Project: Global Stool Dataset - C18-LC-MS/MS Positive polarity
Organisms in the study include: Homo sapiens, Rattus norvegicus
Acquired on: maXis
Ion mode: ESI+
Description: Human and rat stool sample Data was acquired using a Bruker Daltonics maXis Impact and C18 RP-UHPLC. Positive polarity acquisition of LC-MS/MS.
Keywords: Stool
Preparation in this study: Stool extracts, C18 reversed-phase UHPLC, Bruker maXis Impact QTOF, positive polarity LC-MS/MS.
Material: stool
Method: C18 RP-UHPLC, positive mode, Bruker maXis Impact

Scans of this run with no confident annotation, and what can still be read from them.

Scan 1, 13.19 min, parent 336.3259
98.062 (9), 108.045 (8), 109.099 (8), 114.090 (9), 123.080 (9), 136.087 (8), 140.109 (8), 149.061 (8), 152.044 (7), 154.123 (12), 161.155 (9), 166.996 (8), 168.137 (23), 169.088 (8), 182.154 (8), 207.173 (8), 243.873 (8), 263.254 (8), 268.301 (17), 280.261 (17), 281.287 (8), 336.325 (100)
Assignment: Best ion formula, uncertain: C22H42NO+.

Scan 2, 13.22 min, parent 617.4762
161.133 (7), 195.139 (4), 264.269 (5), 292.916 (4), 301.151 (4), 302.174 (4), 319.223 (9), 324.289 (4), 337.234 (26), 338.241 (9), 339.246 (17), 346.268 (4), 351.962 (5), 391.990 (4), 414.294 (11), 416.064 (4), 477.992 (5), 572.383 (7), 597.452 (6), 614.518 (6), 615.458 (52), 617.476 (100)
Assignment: Best ion formula, uncertain: C36H66NaO6+. A better scan would help confirm this.

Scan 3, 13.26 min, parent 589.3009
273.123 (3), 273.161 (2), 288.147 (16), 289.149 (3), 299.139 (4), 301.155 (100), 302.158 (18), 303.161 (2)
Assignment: Tentatively CCC1=C(C)C(=O)NC1=Cc1[nH]c(Cc2[nH]c(CC3=NC(=O)C(C)=C3CC)c(CCC(=O)O)c2C)c(C)c1CCC(=O)O or a related isomer (C33H40N4O6, [M+H]+). Class: Tetrapyrroles and derivatives. Estimated probability 0.51.
Possible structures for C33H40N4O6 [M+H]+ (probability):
  CCC1=C(C)C(=Cc2[nH]c(Cc3[nH]c(C=C4NC(=O)C(CC)=C4C)c(C)c3CCC(=O)O)c(CCC(=O)O)c2C)NC1=O: 0.25
  CCC1=C(C)C(=Cc2[nH]c(Cc3[nH]c(C=C4NC(=O)C(C)=C4CC)c(C)c3CCC(=O)O)c(CCC(=O)O)c2C)NC1=O: 0.20
  CCC1=C(C)C(=O)N=C1Cc1[nH]c(Cc2[nH]c(CC3=NC(=O)C(C)=C3CC)c(C)c2CCC(=O)O)c(CCC(=O)O)c1C: 0.06
  CCC1=C(C)C(=O)NC1=Cc1[nH]c(Cc2[nH]c(CC3=NC(=O)C(C)=C3CC)c(CCC(=O)O)c2C)c(C)c1CCC(=O)O: 0.04
  not listed: 0.45
Fragment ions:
  288.147 C16H20N2O3+•
  301.155 C17H21N2O3+

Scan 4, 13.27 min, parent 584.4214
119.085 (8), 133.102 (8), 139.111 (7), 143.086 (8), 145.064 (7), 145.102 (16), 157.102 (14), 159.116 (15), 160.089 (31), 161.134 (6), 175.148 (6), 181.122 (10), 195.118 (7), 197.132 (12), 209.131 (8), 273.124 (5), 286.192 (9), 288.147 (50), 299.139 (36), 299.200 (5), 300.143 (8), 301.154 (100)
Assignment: Fragments with one fitting formula: 159.116 C12H15+, 157.102 C12H13+, 145.102 C11H13+, 143.086 C11H11+, 133.102 C10H13+, 119.085 C9H11+.

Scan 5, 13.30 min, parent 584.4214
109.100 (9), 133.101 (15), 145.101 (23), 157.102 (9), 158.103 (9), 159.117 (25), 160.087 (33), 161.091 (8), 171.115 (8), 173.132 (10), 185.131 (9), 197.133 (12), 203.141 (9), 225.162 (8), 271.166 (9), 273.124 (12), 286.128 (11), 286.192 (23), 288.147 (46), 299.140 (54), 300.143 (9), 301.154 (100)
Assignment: Fragments with one fitting formula: 173.132 C13H17+, 159.117 C12H15+, 157.102 C12H13+, 145.101 C11H13+, 133.101 C10H13+, 109.100 C8H13+.

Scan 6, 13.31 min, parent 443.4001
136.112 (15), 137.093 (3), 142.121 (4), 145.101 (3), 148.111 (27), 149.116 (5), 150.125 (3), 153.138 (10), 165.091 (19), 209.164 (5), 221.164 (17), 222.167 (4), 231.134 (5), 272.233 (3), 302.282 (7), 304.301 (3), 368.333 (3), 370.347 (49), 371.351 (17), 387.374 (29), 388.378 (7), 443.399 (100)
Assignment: Fragments with one fitting formula: 153.138 C9H17N2+, 148.111 C10H14N+, 145.101 C11H13+, 136.112 C9H14N+. Ranked ion formulas (unconfirmed): C29H51N2O+ 0.46.

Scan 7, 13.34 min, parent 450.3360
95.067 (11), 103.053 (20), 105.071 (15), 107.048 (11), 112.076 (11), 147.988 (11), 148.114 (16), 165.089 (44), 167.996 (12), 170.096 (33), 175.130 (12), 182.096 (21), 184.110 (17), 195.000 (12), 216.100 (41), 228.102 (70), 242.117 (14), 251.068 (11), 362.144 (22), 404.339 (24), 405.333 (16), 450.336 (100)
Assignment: Fragments with one fitting formula: 170.096 C12H12N+, 112.076 C6H10NO+, 105.071 C8H9+, 103.053 C8H7+.

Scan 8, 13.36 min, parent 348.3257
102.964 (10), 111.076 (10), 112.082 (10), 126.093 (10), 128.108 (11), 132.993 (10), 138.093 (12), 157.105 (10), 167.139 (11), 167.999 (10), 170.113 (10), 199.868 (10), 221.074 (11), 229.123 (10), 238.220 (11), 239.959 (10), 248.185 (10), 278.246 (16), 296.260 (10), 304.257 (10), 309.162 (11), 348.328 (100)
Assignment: Best ion formula, uncertain: C23H42NO+.

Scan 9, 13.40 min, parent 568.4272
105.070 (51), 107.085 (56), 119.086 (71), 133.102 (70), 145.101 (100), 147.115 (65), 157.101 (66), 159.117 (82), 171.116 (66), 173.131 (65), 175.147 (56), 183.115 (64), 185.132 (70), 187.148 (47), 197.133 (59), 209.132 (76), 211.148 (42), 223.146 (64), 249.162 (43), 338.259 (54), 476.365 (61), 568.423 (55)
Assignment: Fragments with one fitting formula: 171.116 C13H15+, 159.117 C12H15+, 157.101 C12H13+, 145.101 C11H13+, 133.102 C10H13+, 119.086 C9H11+, 107.085 C8H11+, 105.070 C8H9+.

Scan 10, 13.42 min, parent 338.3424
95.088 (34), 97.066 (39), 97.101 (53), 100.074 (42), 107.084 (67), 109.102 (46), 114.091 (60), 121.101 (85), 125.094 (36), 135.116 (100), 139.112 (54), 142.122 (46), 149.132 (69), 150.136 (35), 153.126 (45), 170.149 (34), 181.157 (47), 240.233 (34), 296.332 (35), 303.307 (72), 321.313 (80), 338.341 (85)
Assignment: Likely formula C22H43NO ([M+H]+, ion C22H44NO+). Estimated probability 0.88.
Fragment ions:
  97.101 C7H13+
  114.091 C6H12NO+
  121.101 C9H13+
  135.116 C10H15+
  139.112 C9H15O+
  142.122 C8H16NO+
  149.132 C11H17+
  153.126 C10H17O+
  240.233 C15H30NO+ (loss of C7H14)
  296.332 C20H42N+ (loss of C2H2O)
  321.313 C22H41O+ (loss of NH3)
  338.341 C22H44NO+ (precursor)

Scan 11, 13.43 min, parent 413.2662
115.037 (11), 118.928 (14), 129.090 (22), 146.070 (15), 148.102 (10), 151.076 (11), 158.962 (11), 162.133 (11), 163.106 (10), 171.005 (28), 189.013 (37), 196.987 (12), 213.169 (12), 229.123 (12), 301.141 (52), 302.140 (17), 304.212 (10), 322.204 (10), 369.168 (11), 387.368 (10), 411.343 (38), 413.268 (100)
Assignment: Likely formula C24H38O4 ([M+Na]+, ion C24H38NaO4+).

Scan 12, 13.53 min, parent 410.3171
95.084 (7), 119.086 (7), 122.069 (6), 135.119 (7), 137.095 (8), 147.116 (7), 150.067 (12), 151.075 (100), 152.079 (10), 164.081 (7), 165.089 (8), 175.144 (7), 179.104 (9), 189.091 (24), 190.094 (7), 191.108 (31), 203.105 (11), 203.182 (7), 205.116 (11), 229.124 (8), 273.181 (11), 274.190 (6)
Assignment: Fragments with one fitting formula: 147.116 C11H15+, 119.086 C9H11+.

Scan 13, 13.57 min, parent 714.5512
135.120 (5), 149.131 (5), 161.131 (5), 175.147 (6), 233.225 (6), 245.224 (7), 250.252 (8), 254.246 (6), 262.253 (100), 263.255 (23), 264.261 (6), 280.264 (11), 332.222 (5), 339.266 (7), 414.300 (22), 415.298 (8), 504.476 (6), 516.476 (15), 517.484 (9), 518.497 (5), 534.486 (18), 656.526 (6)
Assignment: Tentatively the lipid HexCer 34:2;O3 (C40H75NO9, [M+H]+). Estimated probability 0.50.
Fragment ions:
  161.131 C12H17+
  233.225 C17H29+
  250.252 C17H32N+
  254.246 C16H32NO+
  262.253 C18H32N+
  280.264 C18H34NO+
  332.222 C20H30NO3+
  339.266 C24H35O+
  504.476 C33H62NO2+
  516.476 C34H62NO2+
  517.484 C31H65O5+
  534.486 C34H64NO3+

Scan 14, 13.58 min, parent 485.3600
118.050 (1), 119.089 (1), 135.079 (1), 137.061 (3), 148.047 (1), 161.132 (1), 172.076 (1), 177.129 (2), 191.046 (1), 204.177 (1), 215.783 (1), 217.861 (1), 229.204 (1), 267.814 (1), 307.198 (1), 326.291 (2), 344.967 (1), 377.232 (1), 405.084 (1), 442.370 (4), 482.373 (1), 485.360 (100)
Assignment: Fragments with one fitting formula: 161.132 C12H17+, 118.050 C4H8NO3+.

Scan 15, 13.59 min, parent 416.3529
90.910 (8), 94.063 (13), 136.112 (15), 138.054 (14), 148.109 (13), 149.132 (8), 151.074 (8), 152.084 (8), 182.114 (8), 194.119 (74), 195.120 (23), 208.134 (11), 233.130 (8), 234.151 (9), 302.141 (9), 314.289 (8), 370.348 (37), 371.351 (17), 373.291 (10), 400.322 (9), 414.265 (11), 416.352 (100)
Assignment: Best ion formula, uncertain: C27H46NO2+.

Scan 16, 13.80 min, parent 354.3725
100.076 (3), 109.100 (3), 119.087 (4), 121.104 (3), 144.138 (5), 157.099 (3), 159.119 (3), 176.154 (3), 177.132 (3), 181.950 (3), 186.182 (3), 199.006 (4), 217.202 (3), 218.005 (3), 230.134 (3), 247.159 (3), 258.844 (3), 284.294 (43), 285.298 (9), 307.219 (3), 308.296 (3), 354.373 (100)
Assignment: Likely formula C23H47NO ([M+H]+, ion C23H48NO+). Estimated probability 0.80.
Fragment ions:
  100.076 C5H10NO+
  109.100 C8H13+
  144.138 C8H18NO+
  284.294 C18H38NO+ (loss of C5H10)
  354.373 C23H48NO+ (precursor)

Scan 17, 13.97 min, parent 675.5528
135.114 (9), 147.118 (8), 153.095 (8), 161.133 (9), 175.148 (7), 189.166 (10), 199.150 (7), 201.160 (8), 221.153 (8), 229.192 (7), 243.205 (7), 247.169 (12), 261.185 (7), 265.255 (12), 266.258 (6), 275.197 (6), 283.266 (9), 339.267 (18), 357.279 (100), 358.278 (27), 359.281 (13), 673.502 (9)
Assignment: Best ion formula, uncertain: C42H75O6+. A better scan would help confirm this. Estimated probability 0.83.
Fragment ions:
  161.133 C12H17+
  175.148 C13H19+
  221.153 C14H21O2+
  247.169 C16H23O2+
  261.185 C17H25O2+
  339.267 C24H35O+
  357.279 C24H37O2+

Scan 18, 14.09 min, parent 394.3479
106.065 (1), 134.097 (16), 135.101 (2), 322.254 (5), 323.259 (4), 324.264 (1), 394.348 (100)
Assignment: [M+H]+ of C28H43N, probably DODPA, CC(C)(C)CC(C)(C)c1ccc(Nc2ccc(C(C)(C)CC(C)(C)C)cc2)cc1. Estimated probability 0.71.
Possible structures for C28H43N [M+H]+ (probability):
  DODPA, CC(C)(C)CC(C)(C)c1ccc(Nc2ccc(C(C)(C)CC(C)(C)C)cc2)cc1: 0.71
  CCCCCC(C)(C)c1ccc(Nc2ccc(C(C)(C)CCCCC)cc2)cc1: 0.12
  CCC(C)(C)C(C)(C)c1ccc(Nc2ccc(C(C)(C)C(C)(C)CC)cc2)cc1: 0.04
  not listed: 0.13
Fragment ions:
  134.097 C9H12N+
  322.254 C23H32N+ (*C(C)(C)c1ccc(Nc2ccc(C(C)(C)CC(C)(C)C)cc2)cc1)
  323.259 C23H33N+•
  394.348 C28H44N+ (precursor)

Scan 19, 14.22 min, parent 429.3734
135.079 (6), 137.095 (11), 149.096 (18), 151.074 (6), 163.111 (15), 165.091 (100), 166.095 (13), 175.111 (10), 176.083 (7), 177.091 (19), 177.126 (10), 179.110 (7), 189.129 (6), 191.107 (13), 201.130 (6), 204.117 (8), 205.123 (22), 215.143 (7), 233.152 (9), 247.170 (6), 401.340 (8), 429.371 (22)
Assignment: Best ion formula, uncertain: C29H49O2+. Estimated probability 0.56.
Possible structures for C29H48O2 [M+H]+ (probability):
  Cc1c(C)c2c(c(C)c1O)C=CC(C)(CCCC(C)CCCC(C)CCCC(C)C)O2: 0.30
  C=C(C)C(CCC(C)CCCC(C)C)CCC1(C)CCc2c(C)c(O)c(C)c(C)c2O1: 0.04
  not listed: 0.66
Fragment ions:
  135.079 C9H11O+
  137.095 C9H13O+
  149.096 C10H13O+
  151.074 C9H11O2+
  163.111 C11H15O+
  165.091 C10H13O2+
  175.111 C12H15O+
  177.091 C11H13O2+
  177.126 C12H17O+
  191.107 C12H15O2+
  205.123 C13H17O2+
  215.143 C15H19O+
  233.152 C15H21O2+
  247.170 C16H23O2+
  401.340 C27H45O2+ (loss of C2H4)
  429.371 C29H49O2+ (precursor)

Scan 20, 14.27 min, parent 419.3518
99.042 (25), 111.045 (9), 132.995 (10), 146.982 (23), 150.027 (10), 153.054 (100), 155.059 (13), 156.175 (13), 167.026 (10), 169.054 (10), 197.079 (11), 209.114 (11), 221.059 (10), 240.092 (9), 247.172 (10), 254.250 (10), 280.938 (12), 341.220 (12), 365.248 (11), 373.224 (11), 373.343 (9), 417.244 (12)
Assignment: Best ion formula, uncertain: C27H47O3+. Some main peaks are unassigned, so the spectrum may be mixed.

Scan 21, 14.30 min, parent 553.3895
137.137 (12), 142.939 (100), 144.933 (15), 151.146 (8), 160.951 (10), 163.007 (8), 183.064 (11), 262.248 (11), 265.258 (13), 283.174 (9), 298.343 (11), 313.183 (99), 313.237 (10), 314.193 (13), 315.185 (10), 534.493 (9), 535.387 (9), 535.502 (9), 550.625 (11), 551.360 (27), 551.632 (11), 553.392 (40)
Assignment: Best ion formula, uncertain: C33H54NaO5+. A better scan would help confirm this. Some main peaks are unassigned, so the spectrum may be mixed.

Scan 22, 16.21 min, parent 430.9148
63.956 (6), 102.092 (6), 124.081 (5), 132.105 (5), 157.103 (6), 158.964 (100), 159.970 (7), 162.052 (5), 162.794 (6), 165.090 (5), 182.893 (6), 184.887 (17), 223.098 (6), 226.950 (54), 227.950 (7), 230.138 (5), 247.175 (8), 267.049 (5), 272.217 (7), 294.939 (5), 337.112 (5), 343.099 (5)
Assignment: Likely inorganic or metal-containing ion. A better scan would help confirm this. Estimated probability 0.73.
